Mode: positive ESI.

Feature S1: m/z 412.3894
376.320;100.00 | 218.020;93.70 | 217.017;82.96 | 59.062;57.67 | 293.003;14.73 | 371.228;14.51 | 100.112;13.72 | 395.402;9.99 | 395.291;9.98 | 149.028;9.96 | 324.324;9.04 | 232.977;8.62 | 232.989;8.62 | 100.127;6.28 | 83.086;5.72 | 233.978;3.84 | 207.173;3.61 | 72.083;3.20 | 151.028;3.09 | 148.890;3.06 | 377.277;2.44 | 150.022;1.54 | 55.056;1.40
Fragments with one fitting formula: 100.112 C6H14N+, 83.086 C6H11+. No confident formula. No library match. Eluted at 2.5 min.

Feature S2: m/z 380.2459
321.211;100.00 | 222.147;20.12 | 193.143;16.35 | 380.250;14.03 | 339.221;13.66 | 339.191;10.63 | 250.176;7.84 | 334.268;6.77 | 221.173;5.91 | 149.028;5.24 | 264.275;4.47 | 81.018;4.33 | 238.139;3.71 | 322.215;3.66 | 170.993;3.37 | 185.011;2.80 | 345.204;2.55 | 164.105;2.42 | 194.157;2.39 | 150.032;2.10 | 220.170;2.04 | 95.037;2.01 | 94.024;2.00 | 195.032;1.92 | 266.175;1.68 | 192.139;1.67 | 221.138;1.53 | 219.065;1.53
Tentative formulas, best first: C18H38NO5S+ (score 0.35, explains 62%). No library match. Eluted at 2.5 min.

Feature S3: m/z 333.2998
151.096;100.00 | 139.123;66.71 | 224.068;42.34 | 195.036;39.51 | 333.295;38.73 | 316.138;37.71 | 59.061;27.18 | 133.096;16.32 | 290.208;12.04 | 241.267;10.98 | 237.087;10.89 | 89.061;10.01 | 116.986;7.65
Ion formula probably C19H41O4+. A better scan would help confirm this. Eluted at 2.3 min.

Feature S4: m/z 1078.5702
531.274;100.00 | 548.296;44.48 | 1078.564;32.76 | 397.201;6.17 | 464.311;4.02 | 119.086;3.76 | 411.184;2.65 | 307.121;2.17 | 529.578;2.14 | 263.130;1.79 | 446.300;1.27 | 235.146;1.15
Ion formula probably C66H80NO12+. This ion alone may not settle the call. Much of the strong signal is not assigned to this ion. Eluted at 2.3 min.

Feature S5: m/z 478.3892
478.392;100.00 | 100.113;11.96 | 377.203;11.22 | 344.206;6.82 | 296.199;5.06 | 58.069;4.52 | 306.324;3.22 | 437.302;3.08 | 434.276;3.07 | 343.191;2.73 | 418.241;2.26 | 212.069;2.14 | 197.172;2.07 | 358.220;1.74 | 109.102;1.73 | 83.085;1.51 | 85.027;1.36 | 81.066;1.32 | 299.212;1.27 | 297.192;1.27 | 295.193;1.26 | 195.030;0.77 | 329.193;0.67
Fragments with one fitting formula: 109.102 C8H13+, 100.113 C6H14N+, 83.085 C6H11+. No confident formula. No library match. Eluted at 2.3 min.

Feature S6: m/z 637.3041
637.305;100.00 C33H51O8P2+ (precursor) | 581.243;68.85 C29H43O8P2+ loss of C4H8 | 525.181;21.19 C25H35O8P2+ | 393.086;7.51 C15H23O8P2+ | 337.024;7.15 C11H15O8P2+ | 469.118;4.16 C21H27O8P2+ | 635.272;0.82 | 239.047;0.79
Ion formula probably C33H51O8P2+. This ion alone may not settle the call. Confidence 0.75. Eluted at 2.7 min.

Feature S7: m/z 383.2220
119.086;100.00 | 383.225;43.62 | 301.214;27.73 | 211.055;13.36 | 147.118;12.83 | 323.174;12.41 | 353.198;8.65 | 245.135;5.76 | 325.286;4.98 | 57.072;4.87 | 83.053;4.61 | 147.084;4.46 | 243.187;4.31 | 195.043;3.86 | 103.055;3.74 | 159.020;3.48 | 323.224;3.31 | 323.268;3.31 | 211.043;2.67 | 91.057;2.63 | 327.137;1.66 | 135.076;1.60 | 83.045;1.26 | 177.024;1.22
Fragments with one fitting formula: 147.118 C11H15+, 119.086 C9H11+. No confident formula. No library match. Eluted at 2.3 min.

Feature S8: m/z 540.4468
540.448;100.00 C28H62NO8+ (precursor) | 327.202;49.68 C14H31O8+ | 133.086;11.93 | 523.423;9.67 C28H59O8+ loss of NH3 | 177.113;6.23 | 89.061;5.85 | 283.177;1.90 | 221.140;1.68 | 480.201;1.62 | 239.151;1.17 | 538.727;1.17 | 309.196;0.74 | 498.211;0.65 | 538.693;0.64
C28H62NO8+; most likely C28H58O8 as [M+NH4]+. No structure assigned. Confidence 0.87. Eluted at 2.5 min.
Ranked candidates for C28H58O8 [M+NH4]+: 26% CCCCCCCCCCCCCCOCCOCCOCCOCCOCCOCCOCCO; 6% CCCCCCCCCCCCC(C)OCCOCCOCCOCCOCCOCCOCCO (in silico); 68% none of these

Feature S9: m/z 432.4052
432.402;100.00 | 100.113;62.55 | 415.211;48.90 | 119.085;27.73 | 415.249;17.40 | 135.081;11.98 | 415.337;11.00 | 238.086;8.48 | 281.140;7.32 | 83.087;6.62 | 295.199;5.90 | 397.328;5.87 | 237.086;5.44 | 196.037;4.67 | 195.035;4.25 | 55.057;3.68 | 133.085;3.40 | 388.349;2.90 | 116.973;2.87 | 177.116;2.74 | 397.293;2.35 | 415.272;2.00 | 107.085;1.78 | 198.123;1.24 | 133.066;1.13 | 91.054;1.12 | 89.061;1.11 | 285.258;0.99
Fragments with one fitting formula: 119.085 C9H11+, 100.113 C6H14N+. No confident formula. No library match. Eluted at 2.3 min.

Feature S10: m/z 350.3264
151.097;100.00 C6H15O4+ | 333.302;28.59 C19H41O4+ loss of NH3 | 89.061;24.24 | 350.328;19.59 C19H44NO4+ (precursor) | 133.086;8.14 | 107.072;1.50 | 57.072;1.00
Tentatively 2-[2-(2-tridecoxyethoxy)ethoxy]ethanol, CCCCCCCCCCCCCOCCOCCOCCO or a related isomer (C19H40O4, [M+NH4]+). Confidence 0.51. Eluted at 2.3 min.
Ranked candidates for C19H40O4 [M+NH4]+: 51% 2-[2-(2-tridecoxyethoxy)ethoxy]ethanol, CCCCCCCCCCCCCOCCOCCOCCO; 49% none of these

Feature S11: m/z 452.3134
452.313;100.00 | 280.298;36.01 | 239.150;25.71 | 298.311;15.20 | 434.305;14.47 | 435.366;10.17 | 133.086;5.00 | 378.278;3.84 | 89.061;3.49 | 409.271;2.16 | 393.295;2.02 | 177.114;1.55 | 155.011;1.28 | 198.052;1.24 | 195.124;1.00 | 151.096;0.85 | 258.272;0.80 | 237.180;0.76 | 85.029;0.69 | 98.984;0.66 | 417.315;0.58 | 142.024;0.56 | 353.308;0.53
Ion formula C22H47NO6P+; adduct and structure open. Eluted at 2.5 min.

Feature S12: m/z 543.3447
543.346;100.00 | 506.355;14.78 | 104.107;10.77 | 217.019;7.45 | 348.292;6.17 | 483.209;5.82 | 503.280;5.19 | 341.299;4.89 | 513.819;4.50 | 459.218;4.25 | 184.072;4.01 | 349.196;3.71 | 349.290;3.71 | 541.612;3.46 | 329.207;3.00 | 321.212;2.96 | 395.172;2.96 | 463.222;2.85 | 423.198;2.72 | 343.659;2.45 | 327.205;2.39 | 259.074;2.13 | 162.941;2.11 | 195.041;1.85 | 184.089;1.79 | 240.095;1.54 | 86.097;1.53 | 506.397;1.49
Fragments with one fitting formula: 104.107 C5H14NO+, 86.097 C5H12N+. Often a marker: 104.107 (choline); isomers are possible. No confident formula. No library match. Eluted at 2.6 min.

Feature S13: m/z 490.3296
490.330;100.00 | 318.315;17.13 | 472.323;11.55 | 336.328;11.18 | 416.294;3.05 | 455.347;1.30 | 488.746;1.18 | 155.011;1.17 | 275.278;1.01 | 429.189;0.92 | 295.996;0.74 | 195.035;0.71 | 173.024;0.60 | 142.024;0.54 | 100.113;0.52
Mass differences fit H2O to 472.323. Tentative formulas, best first: C32H44NO3+ (score 0.54, explains 65%); C25H49NO6P+ (score 0.43, explains 70%). The first would be C32H43NO3 as [M+H]+. Assuming C32H44NO3+: fragments: 472.323 C32H42NO2+, 416.294 C29H38NO+. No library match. Eluted at 2.5 min.

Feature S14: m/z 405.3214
387.311;100.00 C22H43O5+ loss of H2O | 313.275;37.38 C19H37O3+ loss of C3H8O3 | 345.189;34.96 | 313.300;12.68 | 75.042;10.86 | 370.259;10.35 | 195.036;10.01 | 149.024;8.75 | 85.105;6.61 | 233.231;5.47 | 116.973;3.88
Ion formula probably C22H45O6+. This ion alone may not settle the call. Confidence 0.56. Eluted at 2.5 min.

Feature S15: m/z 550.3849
550.386;100.00 C28H57NO7P+ (precursor) | 184.074;40.70 C5H15NO4P+ | 533.287;27.47 | 119.085;9.58 C9H11+ | 237.163;5.05 | 490.248;4.60 | 490.182;3.60 | 429.221;3.37 | 532.368;3.22 | 125.001;3.10 C2H6O4P+ | 491.289;2.80 | 184.099;2.21 | 217.022;2.00 | 135.077;1.89 | 309.137;1.75 | 157.095;1.36 | 413.197;1.10 | 279.124;0.91 | 120.090;0.89 | 548.609;0.85 | 548.642;0.85 | 133.058;0.83 | 532.386;0.83 | 413.188;0.74 | 151.075;0.67 | 322.210;0.65 | 309.145;0.64 | 104.108;0.55
Likely the lipid LPC 20:1 (C28H56NO7P, [M+H]+). Confidence 0.75. Eluted at 2.5 min.

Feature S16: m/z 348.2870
348.287;100.00 C20H39NNaO2+ (precursor) | 313.274;55.42 | 331.286;26.15 | 239.236;15.65 C16H31O+ | 57.072;3.24 | 95.087;2.84 C7H11+ | 71.087;2.60 C5H11+ | 257.249;2.59 C16H33O2+ loss of C4H6NNa | 109.101;2.43 C8H13+ | 276.897;2.15 | 85.101;1.98 | 81.071;1.72 | 123.116;1.56 | 97.103;1.44 | 83.087;1.35 | 295.230;1.23 | 113.061;0.95 | 113.135;0.92 | 137.131;0.90 | 176.986;0.89 | 151.150;0.71 | 99.117;0.65 | 69.072;0.63
Tentatively the lipid NAE 18:1 (C20H39NO2, [M+Na]+). This ion alone may not settle the call. Confidence 0.64. Eluted at 2.6 min.

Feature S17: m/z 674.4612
674.463;100.00 C39H64NO8+ (precursor) | 545.311;73.73 C31H45O8+ | 527.299;49.61 | 323.186;47.12 C18H27O5+ | 489.248;36.16 C27H37O8+ | 601.371;32.62 C35H53O8+ loss of C4H11N | 267.122;29.76 C14H19O5+ | 471.238;28.15 | 433.186;26.49 C23H29O8+ | 415.175;25.27 | 657.436;15.44 C39H61O8+ loss of NH3 | 583.365;9.38 | 639.425;4.98 C39H59O7+ loss of H2O + NH3 | 379.249;4.01 C22H35O5+ | 219.177;2.54 | 163.112;2.40 | 639.447;2.22 | 149.059;1.08 | 659.290;0.98 | 322.151;0.77
Likely CC(C)(C)c1cc(CCC(=O)OCC(CO)(CO)COC(=O)CCc2cc(C(C)(C)C)c(O)c(C(C)(C)C)c2)cc(C(C)(C)C)c1O (C39H60O8, [M+NH4]+). Likely class: Benzene and substituted derivatives. Confidence 0.71. Eluted at 2.7 min.
Ranked candidates for C39H60O8 [M+NH4]+: 71% CC(C)(C)c1cc(CCC(=O)OCC(CO)(CO)COC(=O)CCc2cc(C(C)(C)C)c(O)c(C(C)(C)C)c2)cc(C(C)(C)C)c1O; 29% none of these

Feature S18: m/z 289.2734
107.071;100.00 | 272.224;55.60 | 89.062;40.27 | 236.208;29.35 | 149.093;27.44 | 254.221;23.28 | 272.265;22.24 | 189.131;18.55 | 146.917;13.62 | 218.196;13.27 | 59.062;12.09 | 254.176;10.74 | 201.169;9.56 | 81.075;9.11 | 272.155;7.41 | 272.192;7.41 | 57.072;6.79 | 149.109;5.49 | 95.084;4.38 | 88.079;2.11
Ion formula probably C17H37O3+. Eluted at 2.4 min.

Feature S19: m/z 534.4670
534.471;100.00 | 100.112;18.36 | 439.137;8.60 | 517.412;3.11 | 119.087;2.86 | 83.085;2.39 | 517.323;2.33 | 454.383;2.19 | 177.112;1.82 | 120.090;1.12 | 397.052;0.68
Fragments with one fitting formula: 119.087 C9H11+, 100.112 C6H14N+, 83.085 C6H11+. No confident formula. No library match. Eluted at 2.6 min.

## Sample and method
Organism or sample type: Mus musculus
Treatment: control diet
Genotype: db/+ heterozygote
Time: 36 weeks of age
Method: QTOF positive mode
Strain: BKS (C57BLKS/J)
Material: sciatic nerve
Data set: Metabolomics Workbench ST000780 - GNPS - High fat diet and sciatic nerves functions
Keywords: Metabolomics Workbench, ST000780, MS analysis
